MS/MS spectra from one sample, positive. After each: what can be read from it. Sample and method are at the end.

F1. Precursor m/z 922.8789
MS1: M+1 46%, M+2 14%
71.0862(60) = C5H11+; 85.1019(67) = C6H13+; 95.0863(100) = C7H11+;
152.8924(45); 164.8463(49); 469.5287(53);
523.4735(49) = C33H63O4+; 649.6108(61); 787.5656(48)
What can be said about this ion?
Ion formula probably C58H116NO6+. It comes off at 741 s. Energy setting: 30.

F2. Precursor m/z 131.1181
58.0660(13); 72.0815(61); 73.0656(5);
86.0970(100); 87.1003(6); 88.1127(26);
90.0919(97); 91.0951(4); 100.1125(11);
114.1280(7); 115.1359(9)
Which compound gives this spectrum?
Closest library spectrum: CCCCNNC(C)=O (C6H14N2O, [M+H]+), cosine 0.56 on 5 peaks; too weak to name it. Precursor loses CH3NO to 86.0970. By mass alone: 100.1125 C6H14N+, 90.0919 C4H12NO+, 88.1127 C5H14N+, 86.0970 C5H12N+, 72.0815 C4H10N+. Commonly read as 86.0970 (leucine or isoleucine immonium), though other structures fit. The spectrum may be mixed. It comes off at 741 s. Energy setting: 30.

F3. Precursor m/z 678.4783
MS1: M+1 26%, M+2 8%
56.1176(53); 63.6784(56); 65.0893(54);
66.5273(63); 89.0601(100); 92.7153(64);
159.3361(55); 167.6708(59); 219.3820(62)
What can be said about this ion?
Ion formula probably C35H68NO11+. A better scan would help confirm this. Much of the strong signal is not assigned to this ion. It comes off at 742 s. Energy setting: 30.

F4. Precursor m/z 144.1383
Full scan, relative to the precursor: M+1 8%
56.0504(13) = C3H6N+ (loss of C5H12O); 58.0660(67) = C3H8N+ (loss of C5H10O); 60.0817(6) = C3H10N+ (loss of C5H8O);
70.0659(5) = C4H8N+ (loss of C4H10O); 72.0816(22) = C4H10N+ (loss of C4H8O); 84.0814(13) = C5H10N+ (loss of C3H8O);
86.0971(23) = C5H12N+ (loss of C3H6O); 100.1126(8) = C6H14N+ (loss of C2H4O); 102.0919(6) = C5H12NO+ (loss of C3H6);
102.1282(32) = C6H16N+ (loss of C2H2O); 104.1074(17) = C5H14NO+ (loss of C3H4); 141.1386(100);
142.1239(7); 142.1422(22)
What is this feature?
Likely formula C8H17NO ([M+H]+, ion C8H18NO+). It comes off at 743 s. Energy setting: 30.

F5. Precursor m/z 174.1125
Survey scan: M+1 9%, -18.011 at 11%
71.0499(16) = C4H7O+; 72.0452(27) = C3H6NO+; 72.0817(25) = C4H10N+;
76.0400(17) = C2H6NO2+ (loss of C6H10O); 83.0862(15) = C6H11+ (loss of C2H5NO3); 86.0971(33) = C5H12N+ (loss of C3H4O3);
89.0716(22); 111.0925(34); 113.1077(25);
114.0917(100) = C6H12NO+ (loss of C2H4O2); 116.1072(14) = C6H14NO+ (loss of C2H2O2); 123.1175(13);
124.1205(34); 132.1020(48) = C6H14NO2+ (loss of C2H2O); 132.1382(40);
142.1310(40); 171.1468(15); 171.1580(32)
Best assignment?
Likely formula C8H15NO3 ([M+H]+, ion C8H16NO3+). It comes off at 744 s. Energy setting: 30.

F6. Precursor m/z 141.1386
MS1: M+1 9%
56.0504(9) = C3H6N+ (loss of C5H11N); 57.0708(3) = C4H9+ (loss of C4H8N2); 58.0660(46) = C3H8N+ (loss of C5H9N);
60.0817(2) = C3H10N+ (loss of C5H7N); 70.0660(4) = C4H8N+ (loss of C4H9N); 72.0815(19) = C4H10N+ (loss of C4H7N);
84.0814(12) = C5H10N+ (loss of C3H7N); 86.0971(3) = C5H12N+ (loss of C3H5N); 102.1282(14) = C6H16N+ (loss of C2HN);
139.1229(2); 141.1386(100) = C8H17N2+ precursor
Identity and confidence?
Likely formula C8H16N2 ([M+H]+, ion C8H17N2+). It comes off at 745 s. Energy setting: 30.

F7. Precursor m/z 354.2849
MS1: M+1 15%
50.0565(7); 59.0501(13) = C3H7O+; 59.0612(9);
64.0832(7); 67.0939(7); 78.9192(8);
101.0969(9) = C6H13O+; 103.0757(100) = C5H11O2+; 235.7521(8);
293.3058(8)
What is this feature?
Likely formula C17H36O6 ([M+NH4]+, ion C17H40NO6+). Likely class: Organooxygen compounds. A better scan would help confirm this. It comes off at 745 s. Energy setting: 30.
Possible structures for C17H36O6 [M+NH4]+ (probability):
  CCCCOCCOCCOCOCCOCCOCCCC 38%
  none of these 62%

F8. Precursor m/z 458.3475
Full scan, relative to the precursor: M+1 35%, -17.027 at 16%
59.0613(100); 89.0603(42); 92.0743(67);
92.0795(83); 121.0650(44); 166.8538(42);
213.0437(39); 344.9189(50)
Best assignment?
Ion formula probably C25H48NO6+. A better scan would help confirm this. Much of the strong signal is not assigned to this ion. It comes off at 746 s. Energy setting: 30.

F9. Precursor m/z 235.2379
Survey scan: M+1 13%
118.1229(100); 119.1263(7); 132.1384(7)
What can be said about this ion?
The ion at 118.1229 would be the monomer if this is a proton-bound dimer. By mass alone: 132.1384 C7H18NO+, 118.1229 C6H16NO+. It comes off at 747 s. Energy setting: 30.

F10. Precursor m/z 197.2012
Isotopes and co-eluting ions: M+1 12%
58.0661(2) = C3H8N+; 71.0863(21) = C5H11+; 83.0862(2) = C6H11+;
98.0969(14) = C6H12N+ (loss of C6H13N); 100.1125(23) = C6H14N+ (loss of C6H11N); 102.1281(3) = C6H16N+ (loss of C6H9N);
114.9828(2); 127.1231(12) = C7H15N2+ (loss of C5H10); 138.1277(3) = C9H16N+ (loss of C3H9N);
139.1230(3) = C8H15N2+ (loss of C4H10); 140.1049(2); 155.1541(4) = C9H19N2+ (loss of C3H6);
156.1381(3); 158.9724(2); 175.9851(3);
176.9828(5); 195.1849(2); 197.2012(100) = C12H25N2+ precursor
What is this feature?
Likely formula C12H24N2 ([M+H]+, ion C12H25N2+). It comes off at 747 s. Energy setting: 30.

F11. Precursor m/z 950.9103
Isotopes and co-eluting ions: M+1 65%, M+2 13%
69.0708(66) = C5H9+; 71.0864(67) = C5H11+; 81.0704(80) = C6H9+;
83.0856(76) = C6H11+; 85.1018(94) = C6H13+; 92.0797(70);
95.0860(95) = C7H11+; 231.8855(70); 306.3094(69);
575.1944(95); 921.4506(100)
What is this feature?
Ion formula probably C60H120NO6+. Likely class: Glycerolipids. It comes off at 750 s. Energy setting: 30.

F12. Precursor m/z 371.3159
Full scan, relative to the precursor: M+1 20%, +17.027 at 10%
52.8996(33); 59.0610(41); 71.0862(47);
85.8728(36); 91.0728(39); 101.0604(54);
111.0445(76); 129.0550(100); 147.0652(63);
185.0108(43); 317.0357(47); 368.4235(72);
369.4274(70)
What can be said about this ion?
Likely Di(2-ethylhexyl) adipate, CCCCC(CC)COC(=O)CCCCC(=O)OCC(CC)CCCC (C22H42O4, [M+H]+). Much of the strong signal is not assigned to this ion. It comes off at 750 s. Energy setting: 30.

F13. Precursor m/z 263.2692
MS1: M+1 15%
132.1384(100) = C7H18NO+; 133.1420(8); 146.1539(17) = C8H20NO+
Which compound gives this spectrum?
Likely formula C7H17NO ([2M+H]+, ion C14H35N2O2+). Likely class: Organonitrogen compounds. This ion alone may not settle the call. It comes off at 751 s. Energy setting: 30.

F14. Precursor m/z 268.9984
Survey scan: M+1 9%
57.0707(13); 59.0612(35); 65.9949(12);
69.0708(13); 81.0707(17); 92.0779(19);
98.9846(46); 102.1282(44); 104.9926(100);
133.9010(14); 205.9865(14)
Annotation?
Probably not a sample metabolite as such: salt cluster ion, C6H9O6Na4+. It comes off at 751 s. Energy setting: 30.

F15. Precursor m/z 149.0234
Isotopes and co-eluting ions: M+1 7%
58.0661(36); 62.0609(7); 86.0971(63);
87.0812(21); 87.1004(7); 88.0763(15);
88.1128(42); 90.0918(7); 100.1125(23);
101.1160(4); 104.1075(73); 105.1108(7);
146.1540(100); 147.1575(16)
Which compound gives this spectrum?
Not annotated. It comes off at 751 s. Energy setting: 30.

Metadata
Sample origin: Homo sapiens
Instrument: Thermo Q Exactive Orbitrap
Strain: mobilized peripheral blood CD34+ cells
Material: cultured cells
Sample metadata: chromatography: Reversed phase; ACQUITY UPLC HSS T3 (150 x 2.1mm,1.8um); group: mPB-CD34+
Title: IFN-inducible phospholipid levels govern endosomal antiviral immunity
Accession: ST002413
